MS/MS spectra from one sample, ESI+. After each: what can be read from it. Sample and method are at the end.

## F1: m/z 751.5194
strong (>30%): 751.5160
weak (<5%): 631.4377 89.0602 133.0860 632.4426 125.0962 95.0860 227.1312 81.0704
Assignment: Likely formula C37H76O13 ([M+Na]+, ion C37H76NaO13+). This ion alone may not settle the call. Estimated probability 0.70. RT 330 s.
Assigned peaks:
  m/z 751.5160 C37H76NaO13+ precursor
  m/z 631.4377 C32H64NaO10+
  m/z 133.0860 C6H13O3+
  m/z 95.0860 C7H11+
  m/z 89.0602 C4H9O2+
  m/z 81.0704 C6H9+

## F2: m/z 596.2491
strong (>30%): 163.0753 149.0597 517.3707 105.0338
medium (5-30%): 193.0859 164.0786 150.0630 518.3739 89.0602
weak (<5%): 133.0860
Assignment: Likely formula C32H34O10 ([M+NH4]+, ion C32H38NO10+). A better scan would help confirm this. Estimated probability 0.81. RT 327 s.
Assigned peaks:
  m/z 193.0859 C11H13O3+
  m/z 163.0753 C10H11O2+
  m/z 149.0597 C9H9O2+
  m/z 133.0860 C6H13O3+
  m/z 105.0338 C7H5O+
  m/z 89.0602 C4H9O2+

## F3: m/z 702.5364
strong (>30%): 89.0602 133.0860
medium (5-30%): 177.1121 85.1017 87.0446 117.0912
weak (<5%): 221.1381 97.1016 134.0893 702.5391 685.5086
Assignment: Likely formula C35H72O12 ([M+NH4]+, ion C35H76NO12+). Class: Organooxygen compounds. Estimated probability 0.80. RT 336 s.
Possible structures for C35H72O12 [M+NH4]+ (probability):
  CCCCCCCCCCCCCOCCOCCOCCOCCOCCOCCOCCOCCOCCOCCOCCO, p=0.47
  CC(C)CCCCCCCCCCOCCOCCOCCOCCOCCOCCOCCOCCOCCOCCOCCO, p=0.04
  other, p=0.49
Assigned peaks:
  m/z 702.5391 C35H76NO12+ precursor
  m/z 685.5086 C35H73O12+
  m/z 221.1381 C10H21O5+
  m/z 177.1121 C8H17O4+
  m/z 133.0860 C6H13O3+
  m/z 117.0912 C6H13O2+
  m/z 97.1016 C7H13+
  m/z 89.0602 C4H9O2+
  m/z 87.0446 C4H7O2+
  m/z 85.1017 C6H13+

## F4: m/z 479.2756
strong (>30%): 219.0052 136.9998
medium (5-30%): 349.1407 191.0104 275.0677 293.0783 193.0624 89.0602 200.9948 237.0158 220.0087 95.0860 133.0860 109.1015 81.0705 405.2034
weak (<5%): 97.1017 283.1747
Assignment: Small ions: 133.0860 C6H13O3+, 109.1015 C8H13+, 95.0860 C7H11+, 89.0602 C4H9O2+, 81.0705 C6H9+. Candidate ion formulas, none certain: C23H44O8P+ (score 0.25, explains 90%). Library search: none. RT 332 s.

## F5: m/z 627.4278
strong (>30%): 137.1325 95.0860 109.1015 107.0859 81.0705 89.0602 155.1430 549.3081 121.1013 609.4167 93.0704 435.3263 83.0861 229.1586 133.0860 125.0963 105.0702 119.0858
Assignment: Best ion formula, uncertain: C38H59O7+. Estimated probability 0.85. RT 327 s.
Assigned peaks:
  m/z 609.4167 C38H57O6+
  m/z 435.3263 C30H43O2+
  m/z 229.1586 C16H21O+
  m/z 155.1430 C10H19O+
  m/z 137.1325 C10H17+
  m/z 121.1013 C9H13+
  m/z 119.0858 C9H11+
  m/z 109.1015 C8H13+
  m/z 107.0859 C8H11+
  m/z 105.0702 C8H9+
  m/z 95.0860 C7H11+
  m/z 93.0704 C7H9+
  m/z 83.0861 C6H11+
  m/z 81.0705 C6H9+

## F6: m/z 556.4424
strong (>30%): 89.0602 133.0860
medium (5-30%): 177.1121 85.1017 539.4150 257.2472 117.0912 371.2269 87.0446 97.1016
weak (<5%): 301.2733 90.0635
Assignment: [M+NH4]+ of C28H58O9; a weak lead is Octaethylene glycol monododecyl ether, CCCCCCCCCCCCOCCOCCOCCOCCOCCOCCOCCOCCO or something close to it. Class: Organooxygen compounds. Estimated probability 0.58. RT 332 s.
Possible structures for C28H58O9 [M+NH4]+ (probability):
  Octaethylene glycol monododecyl ether, CCCCCCCCCCCCOCCOCCOCCOCCOCCOCCOCCOCCO, p=0.58
  other, p=0.42
Assigned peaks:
  m/z 539.4150 C28H59O9+
  m/z 371.2269 C16H35O9+
  m/z 301.2733 C18H37O3+
  m/z 257.2472 C16H33O2+
  m/z 177.1121 C8H17O4+
  m/z 133.0860 C6H13O3+
  m/z 117.0912 C6H13O2+
  m/z 97.1016 C7H13+
  m/z 89.0602 C4H9O2+
  m/z 87.0446 C4H7O2+
  m/z 85.1017 C6H13+

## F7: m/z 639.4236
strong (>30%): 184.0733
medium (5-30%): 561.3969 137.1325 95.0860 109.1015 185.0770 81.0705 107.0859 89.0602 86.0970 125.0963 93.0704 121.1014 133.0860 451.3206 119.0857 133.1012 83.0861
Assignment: Small ions: 137.1325 C10H17+, 133.1012 C10H13+, 133.0860 C6H13O3+, 121.1014 C9H13+, 119.0857 C9H11+, 109.1015 C8H13+, 107.0859 C8H11+, 95.0860 C7H11+, 93.0704 C7H9+, 89.0602 C4H9O2+, 86.0970 C5H12N+, 83.0861 C6H11+, 81.0705 C6H9+. No confident formula. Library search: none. RT 327 s.

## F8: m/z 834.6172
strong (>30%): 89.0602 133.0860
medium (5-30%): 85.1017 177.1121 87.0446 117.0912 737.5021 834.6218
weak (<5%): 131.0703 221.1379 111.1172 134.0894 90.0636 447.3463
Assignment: [M+NH4]+ of C41H84O15; a weak lead is CCCCCCCCCCCCCOCCOCCOCCOCCOCCOCCOCCOCCOCCOCCOCCOCCOCCOCCO or something close to it. Class: Organooxygen compounds. Estimated probability 0.51. RT 328 s.
Possible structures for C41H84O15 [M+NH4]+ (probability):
  CCCCCCCCCCCCCOCCOCCOCCOCCOCCOCCOCCOCCOCCOCCOCCOCCOCCOCCO, p=0.37
  CC(C)CCCCCCCCCCOCCOCCOCCOCCOCCOCCOCCOCCOCCOCCOCCOCCOCCOCCO, p=0.05
  other, p=0.58
Assigned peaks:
  m/z 834.6218 C41H88NO15+ precursor
  m/z 447.3463 C28H47O4+
  m/z 221.1379 C10H21O5+
  m/z 177.1121 C8H17O4+
  m/z 133.0860 C6H13O3+
  m/z 131.0703 C6H11O3+
  m/z 117.0912 C6H13O2+
  m/z 111.1172 C8H15+
  m/z 89.0602 C4H9O2+
  m/z 87.0446 C4H7O2+
  m/z 85.1017 C6H13+

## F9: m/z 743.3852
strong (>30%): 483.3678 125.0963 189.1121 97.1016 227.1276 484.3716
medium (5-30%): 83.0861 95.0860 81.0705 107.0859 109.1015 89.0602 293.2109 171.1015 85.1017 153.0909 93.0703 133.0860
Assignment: Candidate ion formulas, none certain: C37H59O15+ (score 0.71, explains 100%). The first would be C37H58O15 as [M+H]+. Under C37H59O15+: fragments: 483.3678 C28H51O6+, 293.2109 C18H29O3+, 227.1276 C12H19O4+, 189.1121 C9H17O4+, 171.1015 C9H15O3+, 153.0909 C9H13O2+, 133.0860 C6H13O3+, 109.1015 C8H13+, 107.0859 C8H11+, 97.1016 C7H13+, 95.0860 C7H11+, 93.0703 C7H9+, 89.0602 C4H9O2+, 85.1017 C6H13+, 83.0861 C6H11+, 81.0705 C6H9+. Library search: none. RT 329 s.

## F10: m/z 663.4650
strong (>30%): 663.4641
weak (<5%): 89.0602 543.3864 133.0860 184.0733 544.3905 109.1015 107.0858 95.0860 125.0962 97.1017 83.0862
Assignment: Small ions: 133.0860 C6H13O3+, 109.1015 C8H13+, 107.0858 C8H11+, 97.1017 C7H13+, 95.0860 C7H11+, 89.0602 C4H9O2+, 83.0862 C6H11+. Commonly read as 133.0860 (polyethylene glycol unit), 89.0602 (polyethylene glycol unit), though other structures fit. Candidate ion formulas, none certain: C33H68NaO11+ (score 0.33, explains 92%). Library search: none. RT 331 s.

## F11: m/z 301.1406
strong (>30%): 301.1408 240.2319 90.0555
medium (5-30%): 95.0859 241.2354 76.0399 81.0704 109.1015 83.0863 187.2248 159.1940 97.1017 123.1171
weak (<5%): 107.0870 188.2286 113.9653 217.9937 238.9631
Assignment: Best ion formula, uncertain: C16H22NaO4+. A better scan would help confirm this. RT 326 s.

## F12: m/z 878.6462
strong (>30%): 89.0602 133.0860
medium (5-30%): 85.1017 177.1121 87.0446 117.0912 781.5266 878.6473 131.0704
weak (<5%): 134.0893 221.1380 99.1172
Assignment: Small ions: 133.0860 C6H13O3+, 131.0704 C6H11O3+, 117.0912 C6H13O2+, 89.0602 C4H9O2+, 87.0446 C4H7O2+, 85.1017 C6H13+. Commonly read as 133.0860 (polyethylene glycol unit), 89.0602 (polyethylene glycol unit), though other structures fit. No confident formula. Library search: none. RT 328 s.

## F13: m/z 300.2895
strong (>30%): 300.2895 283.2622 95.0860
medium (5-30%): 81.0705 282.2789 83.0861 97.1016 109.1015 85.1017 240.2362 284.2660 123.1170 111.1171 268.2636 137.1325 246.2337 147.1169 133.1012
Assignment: Ion formula C18H38NO2+; adduct and structure open. Class: Organonitrogen compounds. Estimated probability 1.00. RT 336 s.
Assigned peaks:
  m/z 300.2895 C18H38NO2+ precursor
  m/z 282.2789 C18H36NO+
  m/z 268.2636 C17H34NO+
  m/z 147.1169 C11H15+
  m/z 137.1325 C10H17+
  m/z 133.1012 C10H13+
  m/z 123.1170 C9H15+
  m/z 111.1171 C8H15+
  m/z 109.1015 C8H13+
  m/z 97.1016 C7H13+
  m/z 95.0860 C7H11+
  m/z 85.1017 C6H13+
  m/z 83.0861 C6H11+
  m/z 81.0705 C6H9+

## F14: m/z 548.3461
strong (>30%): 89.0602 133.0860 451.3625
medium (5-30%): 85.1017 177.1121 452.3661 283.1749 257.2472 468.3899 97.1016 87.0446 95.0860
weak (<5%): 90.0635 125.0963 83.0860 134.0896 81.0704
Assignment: [M+NH4]+ of C24H50O10S; a weak lead is CCCCCCCCCCCCOCCOCCOCCOCCOCCOCCOS(=O)(=O)O or something close to it. Class: Organic sulfuric acids and derivatives. Estimated probability 0.68. RT 329 s.
Possible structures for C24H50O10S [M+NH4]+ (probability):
  CCCCCCCCCCCCOCCOCCOCCOCCOCCOCCOS(=O)(=O)O, p=0.68
  other, p=0.32
Assigned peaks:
  m/z 451.3625 C24H51O7+
  m/z 283.1749 C12H27O7+
  m/z 257.2472 C16H33O2+
  m/z 177.1121 C8H17O4+
  m/z 133.0860 C6H13O3+
  m/z 97.1016 C7H13+
  m/z 95.0860 C7H11+
  m/z 89.0602 C4H9O2+
  m/z 87.0446 C4H7O2+
  m/z 85.1017 C6H13+
  m/z 83.0860 C6H11+
  m/z 81.0704 C6H9+

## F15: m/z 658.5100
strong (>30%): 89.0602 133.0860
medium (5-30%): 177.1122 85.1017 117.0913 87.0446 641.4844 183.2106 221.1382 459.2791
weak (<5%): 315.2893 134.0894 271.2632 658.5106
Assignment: [M+NH4]+ of C33H68O11; a weak lead is C13-Alcohol-10-ethoxylate, CCCCCCCCCCCCCOCCOCCOCCOCCOCCOCCOCCOCCOCCOCCO or something close to it. Class: Organooxygen compounds. Estimated probability 0.52. RT 335 s.
Possible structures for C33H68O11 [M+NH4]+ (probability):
  C13-Alcohol-10-ethoxylate, CCCCCCCCCCCCCOCCOCCOCCOCCOCCOCCOCCOCCOCCOCCO, p=0.41
  CC(C)CCCCCCCCCCOCCOCCOCCOCCOCCOCCOCCOCCOCCOCCO, p=0.05
  other, p=0.54
Assigned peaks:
  m/z 658.5106 C33H72NO11+ precursor
  m/z 641.4844 C33H69O11+
  m/z 459.2791 C20H43O11+
  m/z 315.2893 C19H39O3+
  m/z 271.2632 C17H35O2+
  m/z 221.1382 C10H21O5+
  m/z 183.2106 C13H27+
  m/z 177.1122 C8H17O4+
  m/z 133.0860 C6H13O3+
  m/z 117.0913 C6H13O2+
  m/z 89.0602 C4H9O2+
  m/z 87.0446 C4H7O2+
  m/z 85.1017 C6H13+

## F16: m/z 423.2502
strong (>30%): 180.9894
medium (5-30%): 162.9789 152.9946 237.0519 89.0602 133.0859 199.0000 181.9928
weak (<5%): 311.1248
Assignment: Likely dibutyl 2-dibutoxyphosphorylbutanedioate, CCCCOC(=O)CC(C(=O)OCCCC)P(=O)(OCCCC)OCCCC (C20H39O7P, [M+H]+). Estimated probability 0.75. RT 333 s.
Possible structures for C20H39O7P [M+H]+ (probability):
  dibutyl 2-dibutoxyphosphorylbutanedioate, CCCCOC(=O)CC(C(=O)OCCCC)P(=O)(OCCCC)OCCCC, p=0.75
  other, p=0.25
Assigned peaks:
  m/z 311.1248 C12H24O7P+
  m/z 237.0519 C8H14O6P+
  m/z 199.0000 C4H8O7P+
  m/z 180.9894 C4H6O6P+
  m/z 162.9789 C4H4O5P+
  m/z 152.9946 C3H6O5P+
  m/z 133.0859 C6H13O3+
  m/z 89.0602 C4H9O2+

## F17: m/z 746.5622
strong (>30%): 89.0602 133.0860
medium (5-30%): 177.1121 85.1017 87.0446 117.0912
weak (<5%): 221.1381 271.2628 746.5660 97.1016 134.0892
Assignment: [M+NH4]+ of C37H76O13; a weak lead is CCCCCCCCCCCCCOCCOCCOCCOCCOCCOCCOCCOCCOCCOCCOCCOCCO or something close to it. Estimated probability 0.51. RT 336 s.
Possible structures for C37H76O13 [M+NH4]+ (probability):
  CCCCCCCCCCCCCOCCOCCOCCOCCOCCOCCOCCOCCOCCOCCOCCOCCO, p=0.37
  CC(C)CCCCCCCCCCOCCOCCOCCOCCOCCOCCOCCOCCOCCOCCOCCOCCO, p=0.04
  other, p=0.59
Assigned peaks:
  m/z 746.5660 C37H80NO13+ precursor
  m/z 271.2628 C17H35O2+
  m/z 221.1381 C10H21O5+
  m/z 177.1121 C8H17O4+
  m/z 133.0860 C6H13O3+
  m/z 117.0912 C6H13O2+
  m/z 97.1016 C7H13+
  m/z 89.0602 C4H9O2+
  m/z 87.0446 C4H7O2+
  m/z 85.1017 C6H13+

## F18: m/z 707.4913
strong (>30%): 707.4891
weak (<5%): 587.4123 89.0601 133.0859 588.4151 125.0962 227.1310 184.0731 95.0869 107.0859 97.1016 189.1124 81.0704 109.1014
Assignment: Likely formula C35H72O12 ([M+Na]+, ion C35H72NaO12+). This ion alone may not settle the call. Estimated probability 0.75. RT 331 s.
Assigned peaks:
  m/z 707.4891 C35H72NaO12+ precursor
  m/z 587.4123 C30H60NaO9+
  m/z 189.1124 C9H17O4+
  m/z 184.0731 C9H12O4+•
  m/z 133.0859 C6H13O3+
  m/z 109.1014 C8H13+
  m/z 107.0859 C8H11+
  m/z 97.1016 C7H13+
  m/z 89.0601 C4H9O2+
  m/z 81.0704 C6H9+

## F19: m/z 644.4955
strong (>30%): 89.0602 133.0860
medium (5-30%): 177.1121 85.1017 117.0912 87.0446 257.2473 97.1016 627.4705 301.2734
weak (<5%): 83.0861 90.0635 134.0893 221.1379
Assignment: [M+NH4]+ of C32H66O11; a weak lead is CCCCCCCCCCCCOCCOCCOCCOCCOCCOCCOCCOCCOCCOCCO or something close to it. Class: Organooxygen compounds. Estimated probability 0.65. RT 331 s.
Possible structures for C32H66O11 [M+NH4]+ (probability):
  CCCCCCCCCCCCOCCOCCOCCOCCOCCOCCOCCOCCOCCOCCO, p=0.65
  CC(C)CC(C)CC(CC(C)C)OCCOCCOCCOCCOCCOCCOCCOCCOCCOCCO, p=0.03
  other, p=0.32
Assigned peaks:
  m/z 627.4705 C32H67O11+
  m/z 301.2734 C18H37O3+
  m/z 257.2473 C16H33O2+
  m/z 221.1379 C10H21O5+
  m/z 177.1121 C8H17O4+
  m/z 133.0860 C6H13O3+
  m/z 117.0912 C6H13O2+
  m/z 97.1016 C7H13+
  m/z 89.0602 C4H9O2+
  m/z 87.0446 C4H7O2+
  m/z 85.1017 C6H13+
  m/z 83.0861 C6H11+

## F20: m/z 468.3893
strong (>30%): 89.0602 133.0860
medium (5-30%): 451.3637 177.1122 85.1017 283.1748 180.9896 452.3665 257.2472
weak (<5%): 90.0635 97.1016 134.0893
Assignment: Likely formula C24H50O7 ([M+NH4]+, ion C24H54NO7+). Class: Organooxygen compounds. Estimated probability 0.80. RT 334 s.
Possible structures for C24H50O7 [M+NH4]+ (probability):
  Hexaethylene glycol monododecyl ether, CCCCCCCCCCCCOCCOCCOCCOCCOCCOCCO, p=0.38
  CCCCCCCCCCC(C)OCCOCCOCCOCCOCCOCCO (in silico), p=0.05
  other, p=0.57
Assigned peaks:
  m/z 451.3637 C24H51O7+
  m/z 283.1748 C12H27O7+
  m/z 257.2472 C16H33O2+
  m/z 97.1016 C7H13+
  m/z 85.1017 C6H13+

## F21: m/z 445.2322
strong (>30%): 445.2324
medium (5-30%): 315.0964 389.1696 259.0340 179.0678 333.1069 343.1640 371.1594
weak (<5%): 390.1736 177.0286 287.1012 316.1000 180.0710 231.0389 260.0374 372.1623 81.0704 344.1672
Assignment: [M+Na]+ of C20H39O7P; best candidate, uncertain: dibutyl 2-dibutoxyphosphorylbutanedioate, CCCCOC(=O)CC(C(=O)OCCCC)P(=O)(OCCCC)OCCCC. Estimated probability 0.53. RT 332 s.
Possible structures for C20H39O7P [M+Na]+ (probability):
  dibutyl 2-dibutoxyphosphorylbutanedioate, CCCCOC(=O)CC(C(=O)OCCCC)P(=O)(OCCCC)OCCCC, p=0.53
  CC(C)COC(=O)CC(C(=O)OCC(C)C)P(=O)(OCC(C)C)OCC(C)C (in silico), p=0.06
  other, p=0.41
Assigned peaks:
  m/z 445.2324 C20H39NaO7P+ precursor
  m/z 389.1696 C16H31NaO7P+
  m/z 371.1594 C16H29NaO6P+
  m/z 343.1640 C15H29NaO5P+
  m/z 333.1069 C12H23NaO7P+
  m/z 315.0964 C12H21NaO6P+
  m/z 287.1012 C11H21NaO5P+
  m/z 259.0340 C8H13NaO6P+
  m/z 231.0389 C7H13NaO5P+
  m/z 179.0678 C8H12NaO3+
  m/z 177.0286 C4H11NaO4P+
  m/z 81.0704 C6H9+

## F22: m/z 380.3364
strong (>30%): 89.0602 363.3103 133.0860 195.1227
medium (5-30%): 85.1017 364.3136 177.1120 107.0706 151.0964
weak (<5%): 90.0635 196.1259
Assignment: [M+NH4]+ of C20H42O5; probably 3,6,9,12-Tetraoxatetracosan-1-ol, CCCCCCCCCCCCOCCOCCOCCOCCO or a near isomer. Estimated probability 0.82. RT 334 s.
Possible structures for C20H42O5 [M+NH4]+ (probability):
  3,6,9,12-Tetraoxatetracosan-1-ol, CCCCCCCCCCCCOCCOCCOCCOCCO, p=0.82
  2-[2-[2-[2-(3-methylundecoxy)ethoxy]ethoxy]ethoxy]ethanol, CCCCCCCCC(C)CCOCCOCCOCCOCCO, p=0.06
  other, p=0.12
Assigned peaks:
  m/z 363.3103 C20H43O5+
  m/z 195.1227 C8H19O5+
  m/z 151.0964 C6H15O4+
  m/z 107.0706 C4H11O3+
  m/z 85.1017 C6H13+

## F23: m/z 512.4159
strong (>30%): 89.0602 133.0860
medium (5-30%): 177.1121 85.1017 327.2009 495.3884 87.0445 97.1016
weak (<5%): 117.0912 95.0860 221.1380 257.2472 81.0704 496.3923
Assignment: [M+NH4]+ of C26H54O8; a weak lead is Dodecylheptaglycol, CCCCCCCCCCCCOCCOCCOCCOCCOCCOCCOCCO or something close to it. Class: Organooxygen compounds. Estimated probability 0.69. RT 330 s.
Possible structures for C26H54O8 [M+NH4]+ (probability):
  Dodecylheptaglycol, CCCCCCCCCCCCOCCOCCOCCOCCOCCOCCOCCO, p=0.69
  other, p=0.31
Assigned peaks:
  m/z 495.3884 C26H55O8+
  m/z 327.2009 C14H31O8+
  m/z 257.2472 C16H33O2+
  m/z 221.1380 C10H21O5+
  m/z 177.1121 C8H17O4+
  m/z 133.0860 C6H13O3+
  m/z 117.0912 C6H13O2+
  m/z 97.1016 C7H13+
  m/z 95.0860 C7H11+
  m/z 89.0602 C4H9O2+
  m/z 87.0445 C4H7O2+
  m/z 85.1017 C6H13+
  m/z 81.0704 C6H9+

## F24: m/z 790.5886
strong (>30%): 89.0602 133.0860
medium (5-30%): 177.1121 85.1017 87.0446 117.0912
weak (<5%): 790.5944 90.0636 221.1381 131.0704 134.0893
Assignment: Likely formula C39H80O14 ([M+NH4]+, ion C39H84NO14+). Estimated probability 0.84. RT 334 s.
Possible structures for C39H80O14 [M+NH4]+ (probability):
  CCCCCCCCCCCCCOCCOCCOCCOCCOCCOCCOCCOCCOCCOCCOCCOCCOCCO, p=0.45
  CC(C)CCCCCCCCCCOCCOCCOCCOCCOCCOCCOCCOCCOCCOCCOCCOCCOCCO, p=0.05
  other, p=0.50
Assigned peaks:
  m/z 790.5944 C39H84NO14+ precursor
  m/z 221.1381 C10H21O5+
  m/z 177.1121 C8H17O4+
  m/z 133.0860 C6H13O3+
  m/z 131.0704 C6H11O3+
  m/z 117.0912 C6H13O2+
  m/z 89.0602 C4H9O2+
  m/z 87.0446 C4H7O2+
  m/z 85.1017 C6H13+

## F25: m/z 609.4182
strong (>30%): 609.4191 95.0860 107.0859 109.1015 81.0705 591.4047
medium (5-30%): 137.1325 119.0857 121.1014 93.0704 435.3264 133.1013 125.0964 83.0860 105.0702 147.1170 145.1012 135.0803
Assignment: Best ion formula, uncertain: C38H57O6+. Estimated probability 0.64. RT 329 s.
Assigned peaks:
  m/z 609.4191 C38H57O6+ precursor
  m/z 591.4047 C38H55O5+
  m/z 435.3264 C30H43O2+
  m/z 147.1170 C11H15+
  m/z 145.1012 C11H13+
  m/z 137.1325 C10H17+
  m/z 135.0803 C9H11O+
  m/z 133.1013 C10H13+
  m/z 121.1014 C9H13+
  m/z 119.0857 C9H11+
  m/z 109.1015 C8H13+
  m/z 107.0859 C8H11+
  m/z 105.0702 C8H9+
  m/z 95.0860 C7H11+
  m/z 93.0704 C7H9+
  m/z 83.0860 C6H11+
  m/z 81.0705 C6H9+

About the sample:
Listed for the study as a whole: Homo sapiens, environmental samples
Mass spectrometer: Orbitrap (Q-Exactive)
Preparation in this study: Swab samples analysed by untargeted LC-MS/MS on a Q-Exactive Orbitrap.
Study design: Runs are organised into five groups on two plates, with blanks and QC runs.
Run details: material: swab
